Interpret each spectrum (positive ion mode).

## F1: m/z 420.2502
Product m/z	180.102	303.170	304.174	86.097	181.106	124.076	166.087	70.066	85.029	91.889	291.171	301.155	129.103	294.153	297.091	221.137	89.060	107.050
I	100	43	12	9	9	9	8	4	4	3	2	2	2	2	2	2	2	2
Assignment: By mass alone: 124.076 C7H10NO+, 86.097 C5H12N+. Ranked ion formulas (unconfirmed): C22H34N3O5+ (score 0.35, explains 84%). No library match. tR 3.0 min.

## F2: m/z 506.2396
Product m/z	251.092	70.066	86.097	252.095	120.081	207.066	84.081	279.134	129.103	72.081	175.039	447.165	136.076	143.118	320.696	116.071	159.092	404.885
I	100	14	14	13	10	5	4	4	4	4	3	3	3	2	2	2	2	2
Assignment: Best ion formula, uncertain: C26H36NO9+. (p = 0.53). tR 2.7 min.
Assigned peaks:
- m/z 251.092 C13H15O5+
- m/z 207.066 C11H11O4+
- m/z 120.081 C8H10N+
- m/z 86.097 C5H12N+
- m/z 70.066 C4H8N+

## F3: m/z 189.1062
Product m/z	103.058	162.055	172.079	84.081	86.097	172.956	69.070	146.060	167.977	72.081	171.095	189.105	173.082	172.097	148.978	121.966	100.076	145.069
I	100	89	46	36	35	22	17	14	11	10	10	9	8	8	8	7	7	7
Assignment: Best ion formula, uncertain: C8H17N2OS+. (p = 0.60). tR 1.5 min.
Assigned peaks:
- m/z 189.105 C8H17N2OS+ (precursor)
- m/z 172.079 C8H14NOS+ (NH3 lost)
- m/z 171.095 C8H15N2S+ (H2O lost)
- m/z 145.069 C7H13OS+ (CH4N2 lost)
- m/z 103.058 C5H11S+ (C3H6N2O lost)
- m/z 100.076 C5H10NO+ (C3H7NS lost)
- m/z 86.097 C5H12N+ (C3H5NOS lost)
- m/z 84.081 C5H10N+ (C3H7NOS lost)
- m/z 72.081 C4H10N+ (C4H7NOS lost)
- m/z 69.070 C5H9+ (C3H8N2OS lost)

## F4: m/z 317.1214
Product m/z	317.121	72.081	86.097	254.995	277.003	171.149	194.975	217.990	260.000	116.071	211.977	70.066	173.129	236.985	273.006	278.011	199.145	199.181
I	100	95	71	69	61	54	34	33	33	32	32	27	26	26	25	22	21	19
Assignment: By mass alone: 116.071 C5H10NO2+, 86.097 C5H12N+, 72.081 C4H10N+, 70.066 C4H8N+. Possible markers: 86.097 (leucine or isoleucine immonium), 70.066 (proline immonium). No confident formula. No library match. tR 1.8 min.

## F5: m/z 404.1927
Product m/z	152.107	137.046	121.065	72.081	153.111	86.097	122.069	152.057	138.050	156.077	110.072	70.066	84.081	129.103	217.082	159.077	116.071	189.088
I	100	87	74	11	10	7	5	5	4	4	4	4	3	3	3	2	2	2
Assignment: By mass alone: 152.107 C9H14NO+, 137.046 C5H5N4O+, 121.065 C8H9O+, 86.097 C5H12N+, 72.081 C4H10N+. No confident formula. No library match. tR 0.4 min.

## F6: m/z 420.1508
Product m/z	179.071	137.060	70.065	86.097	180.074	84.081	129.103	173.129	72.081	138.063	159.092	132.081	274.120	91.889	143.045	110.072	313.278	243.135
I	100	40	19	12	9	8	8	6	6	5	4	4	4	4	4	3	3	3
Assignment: By mass alone: 173.129 C8H17N2O2+, 129.103 C6H13N2O+, 86.097 C5H12N+, 84.081 C5H10N+, 72.081 C4H10N+, 70.065 C4H8N+. Possible markers: 70.065 (proline immonium). No confident formula. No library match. tR 2.0 min.

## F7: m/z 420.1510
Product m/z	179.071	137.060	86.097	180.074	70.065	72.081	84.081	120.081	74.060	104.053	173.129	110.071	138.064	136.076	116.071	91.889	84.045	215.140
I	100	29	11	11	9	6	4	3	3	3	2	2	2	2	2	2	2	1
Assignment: By mass alone: 86.097 C5H12N+, 72.081 C4H10N+, 70.065 C4H8N+. Ranked ion formulas (unconfirmed): C21H27ClN3O2S+ (score 0.11, explains 92%). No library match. tR 2.3 min.

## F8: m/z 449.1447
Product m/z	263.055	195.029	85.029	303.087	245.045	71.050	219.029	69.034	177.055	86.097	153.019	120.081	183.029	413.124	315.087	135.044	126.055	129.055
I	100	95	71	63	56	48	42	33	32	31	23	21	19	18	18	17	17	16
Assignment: Losses from the precursor: 2 H2O to 413.124, C6H10O4 to 303.087. By mass alone: 129.055 C6H9O3+, 126.055 C6H8NO2+, 120.081 C8H10N+, 86.097 C5H12N+, 85.029 C4H5O2+, 71.050 C4H7O+, 69.034 C4H5O+. Possible markers: 120.081 (phenylalanine immonium), 86.097 (leucine or isoleucine immonium). No confident formula. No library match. tR 3.0 min.

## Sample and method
Sample origin: Homo sapiens
Instrument: Q Exactive
Preparation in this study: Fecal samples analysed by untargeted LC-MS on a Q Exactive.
Clinical group: inflammatory bowel disease
Material: feces
Data set: IBD Stool Samples Metabolomics
MassIVE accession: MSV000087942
